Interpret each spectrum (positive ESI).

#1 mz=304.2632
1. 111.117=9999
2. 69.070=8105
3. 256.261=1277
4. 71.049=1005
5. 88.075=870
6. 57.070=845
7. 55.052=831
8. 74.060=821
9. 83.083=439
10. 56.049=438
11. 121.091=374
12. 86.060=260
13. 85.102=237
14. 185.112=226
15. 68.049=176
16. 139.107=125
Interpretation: Tentative formulas, best first: C20H34NO+ 0.75. The first would be C20H33NO as [M+H]+. Assuming C20H34NO+: fragment formulas: 111.117 C8H15+, 88.075 C4H10NO+, 74.060 C3H8NO+, 71.049 C4H7O+, 69.070 C5H9+, 57.070 C4H9+, 56.049 C3H6N+. Observed at 27.8 min.

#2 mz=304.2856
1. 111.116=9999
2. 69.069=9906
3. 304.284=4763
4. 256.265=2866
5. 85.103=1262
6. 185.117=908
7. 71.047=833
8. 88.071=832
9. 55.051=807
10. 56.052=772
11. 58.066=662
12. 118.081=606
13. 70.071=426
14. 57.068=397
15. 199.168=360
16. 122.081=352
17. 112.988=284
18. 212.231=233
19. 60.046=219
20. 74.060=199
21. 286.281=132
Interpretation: Best ion formula, uncertain: C17H38NO3+. This scan alone may not settle the call. Observed at 27.8 min.
Assigned peaks: 58.066 = C3H8N+; 69.069 = C5H9+; 111.116 = C8H15+; 304.284 = precursor

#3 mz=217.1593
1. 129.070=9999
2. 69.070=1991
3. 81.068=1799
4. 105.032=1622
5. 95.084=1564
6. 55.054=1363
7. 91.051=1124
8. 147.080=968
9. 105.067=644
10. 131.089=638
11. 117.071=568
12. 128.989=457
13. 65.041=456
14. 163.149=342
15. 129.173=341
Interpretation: C15H21O+; most likely C15H20O as [M+H]+. No structure assigned. Observed at 27.7 min.
Candidates for C15H20O [M+H]+, with the chance of each: alpha-hexylcinnamaldehyde, CCCCCCC(C=O)=Cc1ccccc1: 38%; 3-[(3-methylidene-6-propan-2-ylcyclohexen-1-yl)methyl]furan, C=C1C=C(Cc2ccoc2)C(C(C)C)CC1: 3%; 3-[(2E,4E,6E)-4,8-dimethylnona-2,4,6-trienyl]furan, CC(C=CCc1ccoc1)=CC=CC(C)C: 3%; something else: 56%
Assigned peaks: 55.054 = C4H7+; 69.070 = C5H9+; 95.084 = C7H11+; 117.071 = C9H9+; 129.070 = C10H9+; 147.080 = C10H11O+

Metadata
Instrument: 6530A Q-TOF LC/MS
Run type: pooled QC
Project: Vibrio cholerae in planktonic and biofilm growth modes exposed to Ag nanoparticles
Tags: vibrio cholerae, silver nanoparticles, planktonic, biofilm
Accession: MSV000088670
